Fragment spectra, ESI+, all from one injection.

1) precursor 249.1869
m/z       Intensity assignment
249.1860  100       C16H25O2+ precursor
208.2056  2
198.9689  6
194.1295  5
193.1225  78        C12H17O2+ loss of C4H8
189.1613  7
188.9653  3
185.0272  4
183.9087  4
142.9116  7
58.0639   13
57.0698   27        C4H9+
55.0541   11        C4H7+
Likely formula C16H24O2 ([M+H]+, ion C16H25O2+). Estimated probability 0.89. Observed at 15.4 min.
Candidates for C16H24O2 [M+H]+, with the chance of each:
3',5'-Bis(tert-butyl)-4'-hydroxyacetophenone, CC(=O)c1cc(C(C)(C)C)c(O)c(C(C)(C)C)c1 (22%)
4-tert-butyl-3-methoxy-2-(3-methylbut-2-enyl)phenol, COc1c(C(C)(C)C)ccc(O)c1CC=C(C)C (11%)
something else (67%)

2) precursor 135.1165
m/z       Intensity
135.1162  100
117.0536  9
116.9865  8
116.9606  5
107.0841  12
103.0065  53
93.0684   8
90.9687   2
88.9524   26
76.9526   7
Ion formula probably C10H15+. Observed at 14.9 min.

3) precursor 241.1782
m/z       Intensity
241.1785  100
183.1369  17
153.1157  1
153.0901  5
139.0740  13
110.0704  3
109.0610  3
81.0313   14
No confident formula. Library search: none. Observed at 15.0 min.

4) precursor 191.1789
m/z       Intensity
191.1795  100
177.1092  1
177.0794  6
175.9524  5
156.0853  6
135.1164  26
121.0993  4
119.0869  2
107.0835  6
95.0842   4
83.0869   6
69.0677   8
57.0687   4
Ion formula C14H23+; adduct and structure open. This scan alone may not settle the call. Observed at 14.7 min.

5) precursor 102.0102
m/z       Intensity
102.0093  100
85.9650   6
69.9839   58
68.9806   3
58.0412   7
Reads as inorganic or metal-containing ion. Estimated probability 0.80. Observed at 15.2 min.

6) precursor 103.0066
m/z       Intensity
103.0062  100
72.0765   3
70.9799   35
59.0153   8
Reads as inorganic or metal-containing ion. Estimated probability 0.80. Observed at 15.3 min.

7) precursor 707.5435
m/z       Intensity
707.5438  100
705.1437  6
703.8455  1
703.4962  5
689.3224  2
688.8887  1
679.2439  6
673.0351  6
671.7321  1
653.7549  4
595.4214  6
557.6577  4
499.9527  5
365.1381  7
Ion formula probably C38H77NO8P+. The selected precursor is its M+1 isotope peak. Observed at 15.2 min.

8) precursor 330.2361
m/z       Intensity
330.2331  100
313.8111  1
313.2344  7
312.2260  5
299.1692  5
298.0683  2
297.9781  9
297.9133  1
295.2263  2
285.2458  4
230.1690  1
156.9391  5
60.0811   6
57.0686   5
Mass differences fit H2O to 312.2260. No confident formula. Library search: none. Observed at 15.3 min.

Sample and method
Organism or sample type: Mus musculus
Instrument: 6545 Q-TOF LC/MS
Latitude and longitude as deposited: 40.00 N, 83.02 W
Extract: chloroform-methanol-water (1:3:1)
Treatment: LPS ARDS plus IL10 engineered EVs
Material: bronchoalveolar lavage fluid
Health: ARDS model
Title: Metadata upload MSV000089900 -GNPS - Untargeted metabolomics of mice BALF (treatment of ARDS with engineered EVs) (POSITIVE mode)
